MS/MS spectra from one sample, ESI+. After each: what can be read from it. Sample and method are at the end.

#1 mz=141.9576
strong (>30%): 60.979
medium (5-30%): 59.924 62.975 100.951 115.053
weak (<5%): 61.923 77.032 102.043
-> Likely inorganic or metal-containing ion. Estimated probability 0.80. tR 5.3 min.

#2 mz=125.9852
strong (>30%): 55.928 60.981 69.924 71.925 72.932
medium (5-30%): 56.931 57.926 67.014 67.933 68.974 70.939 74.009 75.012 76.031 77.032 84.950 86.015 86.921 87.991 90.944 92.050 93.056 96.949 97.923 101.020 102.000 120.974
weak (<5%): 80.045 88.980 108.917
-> Precursor loses C4H8 to 69.924. tR 1.6 min.

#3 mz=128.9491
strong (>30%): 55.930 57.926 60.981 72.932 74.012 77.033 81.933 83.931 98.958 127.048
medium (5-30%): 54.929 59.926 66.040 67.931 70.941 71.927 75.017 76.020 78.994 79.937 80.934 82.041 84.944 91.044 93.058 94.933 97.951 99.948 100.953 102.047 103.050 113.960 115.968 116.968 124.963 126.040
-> Likely inorganic or metal-containing ion. This scan alone may not settle the call. Estimated probability 0.78. tR 3.4 min.

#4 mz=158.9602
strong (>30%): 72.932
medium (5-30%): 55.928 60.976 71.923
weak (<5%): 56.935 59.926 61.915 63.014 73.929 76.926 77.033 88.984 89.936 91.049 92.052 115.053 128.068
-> Likely inorganic or metal-containing ion. This scan alone may not settle the call. Estimated probability 0.78. tR 1.4 min.

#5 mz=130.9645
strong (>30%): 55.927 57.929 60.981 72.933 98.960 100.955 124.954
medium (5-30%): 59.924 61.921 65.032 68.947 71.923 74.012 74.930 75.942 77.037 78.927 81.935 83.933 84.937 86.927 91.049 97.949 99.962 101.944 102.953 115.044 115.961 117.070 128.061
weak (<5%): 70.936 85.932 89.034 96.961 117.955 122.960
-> Precursor loses CH2O to 100.955. tR 1.4 min.

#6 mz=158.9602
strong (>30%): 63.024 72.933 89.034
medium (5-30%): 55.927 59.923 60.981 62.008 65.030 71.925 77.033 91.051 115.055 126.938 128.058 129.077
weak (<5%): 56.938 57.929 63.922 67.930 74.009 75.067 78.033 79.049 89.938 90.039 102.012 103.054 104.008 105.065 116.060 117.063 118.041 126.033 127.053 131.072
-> No confident match or formula. tR 3.7 min.

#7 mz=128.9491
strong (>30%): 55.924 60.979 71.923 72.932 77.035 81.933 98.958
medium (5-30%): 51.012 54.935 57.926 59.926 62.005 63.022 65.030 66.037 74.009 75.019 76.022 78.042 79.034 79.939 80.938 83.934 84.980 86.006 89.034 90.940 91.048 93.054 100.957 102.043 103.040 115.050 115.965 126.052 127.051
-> Likely inorganic or metal-containing ion. This scan alone may not settle the call. Estimated probability 0.78. tR 3.2 min.

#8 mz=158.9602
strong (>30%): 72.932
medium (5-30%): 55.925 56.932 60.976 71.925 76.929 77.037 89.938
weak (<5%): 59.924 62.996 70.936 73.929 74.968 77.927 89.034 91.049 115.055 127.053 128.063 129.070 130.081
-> Likely inorganic or metal-containing ion. This scan alone may not settle the call. Estimated probability 0.78. tR 1.4 min.

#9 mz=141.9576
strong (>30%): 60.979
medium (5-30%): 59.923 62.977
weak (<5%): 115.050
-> Likely inorganic or metal-containing ion. Estimated probability 0.80. tR 3.4 min.

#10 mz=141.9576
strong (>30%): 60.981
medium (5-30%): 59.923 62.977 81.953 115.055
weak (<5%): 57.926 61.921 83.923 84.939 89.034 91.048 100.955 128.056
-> Likely inorganic or metal-containing ion. This scan alone may not settle the call. Estimated probability 0.78. tR 5.2 min.

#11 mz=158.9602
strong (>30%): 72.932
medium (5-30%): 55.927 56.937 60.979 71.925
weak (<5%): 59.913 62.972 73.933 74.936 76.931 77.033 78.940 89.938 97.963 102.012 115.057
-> Likely inorganic or metal-containing ion. Estimated probability 0.80. tR 1.6 min.

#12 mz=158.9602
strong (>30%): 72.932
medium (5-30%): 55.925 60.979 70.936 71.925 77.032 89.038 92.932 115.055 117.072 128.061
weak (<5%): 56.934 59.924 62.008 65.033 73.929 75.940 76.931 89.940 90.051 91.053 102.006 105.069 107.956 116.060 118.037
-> Likely inorganic or metal-containing ion. This scan alone may not settle the call. Estimated probability 0.78. tR 1.3 min.

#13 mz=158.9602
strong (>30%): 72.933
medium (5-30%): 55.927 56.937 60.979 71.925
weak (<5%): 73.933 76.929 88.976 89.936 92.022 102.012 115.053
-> Likely inorganic or metal-containing ion. Estimated probability 0.80. tR 1.8 min.

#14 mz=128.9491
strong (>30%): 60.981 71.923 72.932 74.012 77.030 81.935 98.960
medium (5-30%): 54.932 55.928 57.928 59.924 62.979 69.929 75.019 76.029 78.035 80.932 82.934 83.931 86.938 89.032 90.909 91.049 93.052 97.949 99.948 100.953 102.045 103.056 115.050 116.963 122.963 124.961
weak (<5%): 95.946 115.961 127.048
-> Likely inorganic or metal-containing ion. This scan alone may not settle the call. Estimated probability 0.78. tR 3.2 min.

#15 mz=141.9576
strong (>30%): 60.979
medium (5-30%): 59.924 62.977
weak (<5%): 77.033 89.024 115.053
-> Likely inorganic or metal-containing ion. Estimated probability 0.80. tR 3.7 min.

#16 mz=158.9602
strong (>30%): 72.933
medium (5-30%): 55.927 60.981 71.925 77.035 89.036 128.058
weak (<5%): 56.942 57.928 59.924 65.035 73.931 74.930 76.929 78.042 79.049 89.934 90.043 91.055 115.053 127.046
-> Likely inorganic or metal-containing ion. This scan alone may not settle the call. Estimated probability 0.78. tR 1.3 min.

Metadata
Species: Tasmannia piperita
Instrument: Xevo G2 XS Tof
Preparation in this study: Plant extract analysed by UPLC-QTOF (Xevo G2 XS) in data-dependent acquisition mode.
Method: collision energy ramp 30-45 V
Material: plant extract
Study: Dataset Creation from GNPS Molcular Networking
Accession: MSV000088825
